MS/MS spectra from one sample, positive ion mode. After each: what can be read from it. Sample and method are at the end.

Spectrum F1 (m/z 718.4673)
95.085 = 36% C7H11+, 107.086 = 27% C8H11+, 140.053 = 28%, 168.084 = 29%, 208.115 = 100%, 327.272 = 29%, 344.279 = 23% C19H38NO4+, 636.406 = 35%, 654.420 = 32%, 686.443 = 40%
Call: Best ion formula, uncertain: C37H69NO10P+. Another ion of the same compound would help confirm this. Elutes at 530 s.

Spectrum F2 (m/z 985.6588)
86.097 = 9% C5H12N+, 100.112 = 100% C6H14N+, 120.081 = 7% C8H10N+, 326.268 = 7% C19H36NO3+, 411.357 = 15% C24H47N2O3+, 420.250 = 9% C22H34N3O5+, 439.353 = 13%, 510.390 = 10% C28H52N3O5+, 643.459 = 7%, 858.596 = 7%
Call: Tentatively CCCCCCCCCCC1OC(=O)C(CC(C)C)N(C)C(=O)C(C(C)C)NC(=O)C(Cc2ccccc2)NC(=O)C(C(C)CC)OC(=O)C(C(C)OC)NC(=O)C(C)NC(=O)C(CC(C)C)NC1=O or a related isomer (C53H88N6O11, [M+H]+). Elutes at 505 s.
Chance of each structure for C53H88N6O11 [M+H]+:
  CCCCCCCCCCC1OC(=O)C(CC(C)C)N(C)C(=O)C(C(C)C)NC(=O)C(Cc2ccccc2)NC(=O)C(C(C)CC)OC(=O)C(C(C)OC)NC(=O)C(C)NC(=O)C(CC(C)C)NC1=O (19%)
  none of these (81%)

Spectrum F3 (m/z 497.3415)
95.086 = 15% C7H11+, 105.070 = 17% C8H9+, 119.085 = 28% C9H11+, 131.085 = 19% C10H11+, 133.065 = 100% C9H9O+, 143.085 = 15% C11H11+, 145.101 = 18% C11H13+, 157.101 = 26% C12H13+, 203.143 = 40% C14H19O+, 209.132 = 14% C16H17+
Call: Tentatively CC(C=O)=CC=CC(C)=CC=CC(C)=CC=CC=C(C)C=CC=C(C)C=CC1=C(C)C(=O)CCC1(C)C or a related isomer (C35H44O2, [M+H]+). Elutes at 542 s.
Chance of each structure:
  CC(C=O)=CC=CC(C)=CC=CC(C)=CC=CC=C(C)C=CC=C(C)C=CC1=C(C)C(=O)CCC1(C)C as [M+H]+ (26%)
  CC(C=CC=C(C)C=CC(=O)C(C)(C)O)=CC=CC=C(C)C=CC=C(C)C=CC1=C(C)C(=O)CCC1(C)C as [M+H-H2O]+ (5%)
  CC(=O)C=CC=CC(C)=CC=CC(C)=CC=CC=C(C)C=CC=C(C)C=CC1=C(C)C(=O)CCC1(C)C as [M+H]+ (in silico) (5%)
  none of these (64%)

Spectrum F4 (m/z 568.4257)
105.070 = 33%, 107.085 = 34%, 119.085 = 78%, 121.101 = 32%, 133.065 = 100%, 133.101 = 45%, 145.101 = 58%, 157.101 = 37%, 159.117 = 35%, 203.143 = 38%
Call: Low-mass fragments fit 159.117 C12H15+, 157.101 C12H13+, 145.101 C11H13+, 133.101 C10H13+, 121.101 C9H13+, 119.085 C9H11+, 107.085 C8H11+, 105.070 C8H9+. Ranked ion formulas (unconfirmed): C38H54N3O+ (100% of fragment height). Elutes at 569 s.

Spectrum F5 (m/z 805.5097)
86.096 = 14% C5H12N+, 120.081 = 100% C8H10N+, 188.143 = 57% C13H18N+, 234.149 = 8% C14H20NO2+, 284.258 = 9% C17H34NO2+, 319.201 = 24% C18H27N2O3+, 387.264 = 9% C23H35N2O3+, 415.259 = 10% C24H35N2O4+, 431.326 = 14% C26H43N2O3+, 777.515 = 20% C45H69N4O7+ (loss of CO)
Call: Best ion formula, uncertain: C46H69N4O8+. Elutes at 517 s.

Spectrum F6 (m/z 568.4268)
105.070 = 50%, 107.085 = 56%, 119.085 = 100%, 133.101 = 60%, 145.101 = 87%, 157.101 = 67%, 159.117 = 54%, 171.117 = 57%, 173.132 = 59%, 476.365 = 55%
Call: Low-mass fragments fit 173.132 C13H17+, 171.117 C13H15+, 159.117 C12H15+, 157.101 C12H13+, 145.101 C11H13+, 133.101 C10H13+, 119.085 C9H11+, 107.085 C8H11+, 105.070 C8H9+. Ranked ion formulas (unconfirmed): C38H54N3O+ (100% of fragment height). Elutes at 538 s.

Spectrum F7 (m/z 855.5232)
188.068 = 7% C9H11NNaO2+, 311.136 = 10%, 397.173 = 12%, 510.256 = 9% C26H37N3NaO6+, 537.328 = 6%, 549.886 = 4%, 565.628 = 4%, 595.373 = 5%, 657.322 = 7%, 855.521 = 100% C48H72N4NaO8+ precursor
Call: C48H72N4NaO8+; most likely C48H72N4O8 as [M+Na]+. No structure assigned. Another ion of the same compound would help confirm this. Elutes at 564 s.

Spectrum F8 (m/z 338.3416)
81.070 = 30% C6H9+, 83.086 = 38% C6H11+, 95.086 = 28% C7H11+, 97.101 = 42% C7H13+, 109.101 = 24% C8H13+, 121.101 = 18% C9H13+, 135.117 = 17% C10H15+, 303.305 = 24% C22H39+ (loss of H2O + NH3), 321.315 = 31% C22H41O+ (loss of NH3), 338.342 = 100% C22H44NO+ precursor
Call: C22H44NO+; most likely C22H43NO as [M+H]+. No structure assigned. Class: Fatty Acyls. Elutes at 545 s.

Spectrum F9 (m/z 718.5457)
81.070 = 6% C6H9+, 95.085 = 9% C7H11+, 254.285 = 4%, 258.243 = 10% C15H32NO2+, 266.284 = 27% C18H36N+, 284.294 = 26% C18H38NO+, 506.491 = 8% C33H64NO2+, 510.489 = 6% C32H64NO3+, 524.503 = 100% C33H66NO3+ (loss of C6H10O7), 542.514 = 20% C33H68NO4+ (loss of C6H8O6)
Call: Tentatively CCCCCCCCCCCCCCCC(O)C(COC1OC(C(=O)O)C(O)C(O)C1O)NC(=O)C(O)CCCCCCCCCCCCC or a related isomer (C39H75NO10, [M+H]+). Elutes at 548 s.
Chance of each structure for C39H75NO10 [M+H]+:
  CCCCCCCCCCCCCCCC(O)C(COC1OC(C(=O)O)C(O)C(O)C1O)NC(=O)C(O)CCCCCCCCCCCCC (53%)
  none of these (47%)

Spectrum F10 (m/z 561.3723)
105.070 = 84% C8H9+, 119.085 = 100% C9H11+, 131.085 = 64% C10H11+, 143.085 = 77% C11H11+, 145.101 = 98% C11H13+, 157.101 = 94% C12H13+, 159.117 = 85% C12H15+, 161.096 = 94% C11H13O+, 187.112 = 83% C13H15O+, 213.127 = 64% C15H17O+
Call: Best ion formula, uncertain: C40H49O2+. Class: Prenol lipids. Elutes at 539 s.

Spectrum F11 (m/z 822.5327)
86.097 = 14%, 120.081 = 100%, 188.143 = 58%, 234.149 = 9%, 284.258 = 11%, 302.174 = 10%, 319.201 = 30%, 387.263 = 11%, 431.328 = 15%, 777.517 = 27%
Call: Low-mass fragments fit 120.081 C8H10N+, 86.097 C5H12N+. Commonly read as 120.081 (phenylalanine immonium), though other structures fit. Elutes at 520 s.

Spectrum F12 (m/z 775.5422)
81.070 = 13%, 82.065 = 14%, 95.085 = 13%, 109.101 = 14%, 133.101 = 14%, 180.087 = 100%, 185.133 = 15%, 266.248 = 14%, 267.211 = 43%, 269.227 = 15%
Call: Low-mass fragments fit 133.101 C10H13+, 109.101 C8H13+, 95.085 C7H11+, 82.065 C5H8N+, 81.070 C6H9+. Elutes at 519 s.

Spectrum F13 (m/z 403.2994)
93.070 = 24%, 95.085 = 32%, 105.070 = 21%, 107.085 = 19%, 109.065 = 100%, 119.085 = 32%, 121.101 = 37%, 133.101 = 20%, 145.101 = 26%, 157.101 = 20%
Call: Ranked ion formulas (unconfirmed): C29H39O+ (100% of fragment height); C21H43N2O3S+ (100% of fragment height). Under C29H39O+: fragment formulas: 157.101 C12H13+, 145.101 C11H13+, 133.101 C10H13+, 121.101 C9H13+, 119.085 C9H11+, 109.065 C7H9O+, 107.085 C8H11+, 105.070 C8H9+, 95.085 C7H11+, 93.070 C7H9+. Elutes at 559 s.

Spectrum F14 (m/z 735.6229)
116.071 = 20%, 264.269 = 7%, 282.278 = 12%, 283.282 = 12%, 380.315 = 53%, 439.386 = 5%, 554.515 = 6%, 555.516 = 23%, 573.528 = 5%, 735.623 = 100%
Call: Low-mass fragments fit 116.071 C5H10NO2+. Elutes at 562 s.

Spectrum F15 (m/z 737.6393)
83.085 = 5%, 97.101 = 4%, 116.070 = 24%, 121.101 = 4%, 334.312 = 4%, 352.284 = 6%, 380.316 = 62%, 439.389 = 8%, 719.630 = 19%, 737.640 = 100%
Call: Neutral losses: H2O to 719.630. Ranked ion formulas (unconfirmed): C44H85N2O6+ (88% of fragment height). Top candidate: [M+H]+ of C44H84N2O6. Under C44H85N2O6+: peaks explained: 719.630 C44H83N2O5+, 439.389 C26H51N2O3+, 380.316 C23H42NO3+, 352.284 C21H38NO3+, 334.312 C22H40NO+, 121.101 C9H13+, 116.070 C5H10NO2+, 97.101 C7H13+, 83.085 C6H11+. Elutes at 542 s.

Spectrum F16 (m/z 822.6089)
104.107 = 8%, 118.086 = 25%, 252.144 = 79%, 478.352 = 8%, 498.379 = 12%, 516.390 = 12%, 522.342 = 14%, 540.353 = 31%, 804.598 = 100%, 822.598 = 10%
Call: Neutral losses: H2O to 804.598. Low-mass fragments fit 118.086 C5H12NO2+, 104.107 C5H14NO+. Elutes at 535 s.

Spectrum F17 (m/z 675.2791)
565.280 = 15%, 573.247 = 12%, 584.237 = 22%, 585.243 = 8%, 587.264 = 28%, 588.269 = 17%, 601.239 = 17% C34H34N4NaO5+ (loss of C3H6O2), 643.250 = 19% C36H36N4NaO6+ (loss of CH4O), 647.280 = 9%, 675.278 = 100% C37H40N4NaO7+ precursor
Call: C37H40N4NaO7+; most likely C37H40N4O7 as [M+Na]+. No structure assigned. Class: Tetrapyrroles and derivatives. Elutes at 538 s.
Chance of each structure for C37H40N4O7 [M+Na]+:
  C=Cc1c(C)c2cc3nc(c4c5nc(cc6[nH]c(cc1[nH]2)c(C)c6CC)C(C)=C5C(=O)OC4(OC)C(=O)OC)C(CCC(=O)OC)C3C (7%)
  C=Cc1c(C)c2cc3nc(c(C(=O)C(=O)OC)c4nc(cc5[nH]c(cc1[nH]2)c(C)c5CC)C(C)=C4C(=O)OC)C(CCC(=O)OC)C3C (in silico) (4%)
  none of these (89%)

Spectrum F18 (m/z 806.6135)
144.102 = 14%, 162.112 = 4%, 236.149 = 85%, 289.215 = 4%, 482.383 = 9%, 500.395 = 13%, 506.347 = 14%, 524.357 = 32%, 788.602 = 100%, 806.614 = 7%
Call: Neutral losses: H2O to 788.602. Low-mass fragments fit 144.102 C7H14NO2+. Elutes at 548 s.

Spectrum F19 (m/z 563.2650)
406.214 = 3%, 420.230 = 5%, 421.238 = 12%, 461.195 = 3%, 476.219 = 9%, 477.265 = 4%, 488.221 = 5% C33H30NO3+ (loss of CH5N3O), 503.244 = 61% C32H31N4O2+ (loss of C2H4O2), 535.270 = 100% C33H35N4O3+ (loss of CO), 563.265 = 60% C34H35N4O4+ precursor
Call: Best ion formula, uncertain: C34H35N4O4+. Elutes at 536 s.
Chance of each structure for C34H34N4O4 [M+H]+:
  C=CC1=C(C)c2cc3[nH]c(cc4nc(cc5[nH]c(cc1n2)c(C)c5CCC(=O)O)C(CCOC=O)=C4C)c(C)c3C=C (20%)
  none of these (80%)

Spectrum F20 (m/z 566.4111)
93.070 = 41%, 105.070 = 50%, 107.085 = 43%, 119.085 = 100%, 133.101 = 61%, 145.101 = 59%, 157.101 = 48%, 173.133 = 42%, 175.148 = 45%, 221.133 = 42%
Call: Low-mass fragments fit 173.133 C13H17+, 157.101 C12H13+, 145.101 C11H13+, 133.101 C10H13+, 119.085 C9H11+, 107.085 C8H11+, 105.070 C8H9+, 93.070 C7H9+. Ranked ion formulas (unconfirmed): C38H52N3O+ (100% of fragment height). Elutes at 525 s.

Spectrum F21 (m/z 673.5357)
106.050 = 23% C3H8NO3+, 112.076 = 28% C6H10NO+, 114.055 = 16% C5H8NO2+, 278.248 = 100% C18H32NO+, 296.259 = 91% C18H34NO2+, 366.264 = 78% C21H36NO4+, 550.481 = 34% C34H64NO4+ (loss of C3H9NO4), 568.493 = 30% C34H66NO5+ (loss of C3H7NO3), 637.515 = 32% C37H69N2O6+ (loss of 2 H2O), 655.524 = 54% C37H71N2O7+ (loss of H2O)
Call: C37H73N2O8+; most likely C37H72N2O8 as [M+H]+. No structure assigned. Elutes at 504 s.

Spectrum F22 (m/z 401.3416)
81.070 = 20% C6H9+, 83.086 = 10% C6H11+, 95.086 = 20% C7H11+, 97.101 = 9% C7H13+, 109.101 = 13% C8H13+, 159.117 = 8% C12H15+, 175.112 = 19% C12H15O+, 365.320 = 10% C27H41+ (loss of 2 H2O), 383.330 = 34% C27H43O+ (loss of H2O), 401.341 = 100% C27H45O2+ precursor
Call: [M+H]+ of C27H44O2; probably 7-Oxocholesterol, CC(C)CCCC(C)C1CCC2C3C(=O)C=C4CC(O)CCC4(C)C3CCC12C or a near isomer. Elutes at 509 s.
Chance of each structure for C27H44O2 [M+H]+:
  7-Oxocholesterol, CC(C)CCCC(C)C1CCC2C3C(=O)C=C4CC(O)CCC4(C)C3CCC12C (44%)
  CC(C)CCCC(C)C1CCC2C3C(=O)C4OC45CCCCC5(C)C3CCC12C (6%)
  7-Dehydrocholesterol 5,6-oxide, CC(C)CCCC(C)C1CCC2C3=CC4OC45CC(O)CCC5(C)C3CCC21C (4%)
  none of these (46%)

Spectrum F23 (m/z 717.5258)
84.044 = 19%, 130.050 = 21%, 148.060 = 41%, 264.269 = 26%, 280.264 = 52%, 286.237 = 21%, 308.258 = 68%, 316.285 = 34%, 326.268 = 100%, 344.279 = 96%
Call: Low-mass fragments fit 130.050 C5H8NO3+, 84.044 C4H6NO+. Commonly read as 84.044 (glutamate or glutamine fragment), though other structures fit. Ranked ion formulas (unconfirmed): C38H73N2O10+ (96% of fragment height). Elutes at 531 s.

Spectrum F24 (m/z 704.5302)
81.070 = 8% C6H9+, 95.085 = 8% C7H11+, 109.101 = 5% C8H13+, 244.227 = 12% C14H30NO2+, 254.285 = 4% C17H36N+, 266.284 = 29% C18H36N+, 284.295 = 34% C18H38NO+, 492.478 = 6% C32H62NO2+, 510.487 = 100% C32H64NO3+ (loss of C6H10O7), 528.500 = 18% C32H66NO4+ (loss of C6H8O6)
Call: Tentatively Alpha-Galactouronosylceramide II, CCCCCCCCCCCCCCCC(O)C(COC1OC(C(=O)O)C(O)C(O)C1O)NC(=O)C(O)CCCCCCCCCCCC or a related isomer (C38H73NO10, [M+H]+). Elutes at 527 s.
Chance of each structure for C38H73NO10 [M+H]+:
  Alpha-Galactouronosylceramide II, CCCCCCCCCCCCCCCC(O)C(COC1OC(C(=O)O)C(O)C(O)C1O)NC(=O)C(O)CCCCCCCCCCCC (69%)
  none of these (31%)

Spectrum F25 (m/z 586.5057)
84.044 = 15% C4H6NO+, 102.055 = 10% C4H8NO2+, 110.060 = 15% C6H8NO+, 112.076 = 10% C6H10NO+, 114.055 = 18% C5H8NO2+, 278.247 = 37% C18H32NO+, 296.258 = 100% C18H34NO2+, 324.290 = 14% C20H38NO2+, 550.482 = 34% C34H64NO4+ (loss of 2 H2O), 568.491 = 25% C34H66NO5+ (loss of H2O)
Call: Tentatively the lipid Cer 34:1;O5 (C34H67NO6, [M+H]+). Elutes at 551 s.

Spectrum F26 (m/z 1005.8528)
83.086 = 59% C6H11+, 85.101 = 27% C6H13+, 97.101 = 100% C7H13+, 111.117 = 55% C8H15+, 125.133 = 32% C9H17+, 139.148 = 9% C10H19+, 353.378 = 44% C24H49O+, 503.423 = 9% C36H55O+, 525.414 = 9%, 526.416 = 10%
Call: C58H117O12+; most likely C29H58O6 as [2M+H]+. No structure assigned. Another ion of the same compound would help confirm this. Elutes at 551 s.

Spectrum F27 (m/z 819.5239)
86.096 = 16% C5H12N+, 105.070 = 8% C8H9+, 120.081 = 100% C8H10N+, 188.143 = 51% C13H18N+, 305.186 = 21% C17H25N2O3+, 312.289 = 8% C19H38NO2+, 373.249 = 9% C22H33N2O3+, 401.243 = 9% C23H33N2O4+, 459.358 = 11% C28H47N2O3+, 791.528 = 23% C46H71N4O7+ (loss of CO)
Call: C47H71N4O8+; most likely C47H70N4O8 as [M+H]+. No structure assigned. Elutes at 553 s.

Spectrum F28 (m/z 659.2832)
483.217 = 2%, 509.194 = 11%, 527.205 = 13% C31H28N4NaO3+ (loss of C6H12O3), 541.221 = 3%, 542.228 = 8%, 585.246 = 3% C34H34N4NaO4+ (loss of C3H6O2), 627.257 = 3% C36H36N4NaO5+ (loss of CH4O), 628.265 = 18% C36H37N4NaO5+•, 629.273 = 7% C36H38N4NaO5+ (loss of CH2O), 659.283 = 100% C37H40N4NaO6+ precursor
Call: C37H40N4NaO6+; most likely C37H40N4O6 as [M+Na]+. No structure assigned. Class: Tetrapyrroles and derivatives. Elutes at 523 s.
Chance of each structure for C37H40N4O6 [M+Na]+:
  C=CC1=C(C)C2=CC3=NC(=C(CC(=O)OC)C4=NC(=CC5=NC(=CC1=N2)C(C)=C5CC)C(C)=C4C(=O)OC)C(CCC(=O)OC)C3C (19%)
  C=Cc1c2[nH]c(c1C)C=C1NC(=C3c4[nH]c(c(C)c4C(=O)C3C(=O)OC)C=c3[nH]c(c(C=O)c3CC)=C2)C(CCC(=O)OCC)C1C (19%)
  none of these (62%)

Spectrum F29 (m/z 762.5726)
81.070 = 8% C6H9+, 252.268 = 8% C17H34N+, 264.268 = 42% C18H34N+, 265.252 = 12% C18H33O+, 282.279 = 59% C18H36NO+, 300.290 = 32% C18H38NO2+, 532.506 = 9% C35H66NO2+, 550.518 = 31% C35H68NO3+, 568.529 = 100% C35H70NO4+ (loss of C6H10O7), 586.540 = 57% C35H72NO5+ (loss of C6H8O6)
Call: Best ion formula, uncertain: C41H80NO11+. Elutes at 525 s.

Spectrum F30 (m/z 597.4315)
107.085 = 21% C8H11+, 109.101 = 26% C8H13+, 115.087 = 25%, 119.085 = 53% C9H11+, 121.101 = 19% C9H13+, 133.101 = 21% C10H13+, 145.101 = 27% C11H13+, 147.117 = 100% C11H15+, 149.096 = 40% C10H13O+, 173.132 = 36% C13H17+
Call: Best ion formula, uncertain: C41H57O3+. Elutes at 545 s.

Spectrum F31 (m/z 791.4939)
86.096 = 15% C5H12N+, 120.081 = 100% C8H10N+, 188.143 = 57% C13H18N+, 284.258 = 10% C17H34NO2+, 288.159 = 11% C17H22NO3+, 305.186 = 31% C17H25N2O3+, 373.248 = 14% C22H33N2O3+, 401.244 = 13% C23H33N2O4+, 431.327 = 16% C26H43N2O3+, 763.499 = 28% C44H67N4O7+ (loss of CO)
Call: Best ion formula, uncertain: C45H67N4O8+. Elutes at 506 s.

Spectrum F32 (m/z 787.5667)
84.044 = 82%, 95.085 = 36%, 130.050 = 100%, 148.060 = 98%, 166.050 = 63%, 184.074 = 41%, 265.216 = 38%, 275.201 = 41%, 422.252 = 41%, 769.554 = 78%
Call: Neutral losses: H2O to 769.554. Low-mass fragments fit 130.050 C5H8NO3+, 95.085 C7H11+, 84.044 C4H6NO+. Commonly read as 84.044 (glutamate or glutamine fragment), though other structures fit. Elutes at 545 s.

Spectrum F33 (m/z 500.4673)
81.070 = 8% C6H9+, 95.085 = 15% C7H11+, 97.102 = 7% C7H13+, 238.253 = 32% C16H32N+, 244.227 = 11% C14H30NO2+, 256.263 = 29% C16H34NO+, 266.284 = 12% C18H36N+, 284.296 = 8% C18H38NO+, 464.445 = 12% C30H58NO2+ (loss of 2 H2O), 482.456 = 100% C30H60NO3+ (loss of H2O)
Call: Tentatively the lipid Cer 30:0;O3 (C30H61NO4, [M+H]+). Elutes at 564 s.

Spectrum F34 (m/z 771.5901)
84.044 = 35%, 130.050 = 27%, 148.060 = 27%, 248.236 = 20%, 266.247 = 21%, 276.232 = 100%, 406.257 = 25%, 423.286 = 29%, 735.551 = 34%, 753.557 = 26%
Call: Low-mass fragments fit 130.050 C5H8NO3+, 84.044 C4H6NO+. Commonly read as 84.044 (glutamate or glutamine fragment), though other structures fit. Elutes at 558 s.

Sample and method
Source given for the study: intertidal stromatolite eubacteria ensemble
Instrument: Q Exactive
Preparation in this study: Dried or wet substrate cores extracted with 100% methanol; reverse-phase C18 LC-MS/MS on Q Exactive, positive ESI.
Setting: Middle of pool
Material: stromatolite substrate core
Time: day 2
Method: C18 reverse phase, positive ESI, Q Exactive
Extract: methanol (100%)
Core depth: middle
Study: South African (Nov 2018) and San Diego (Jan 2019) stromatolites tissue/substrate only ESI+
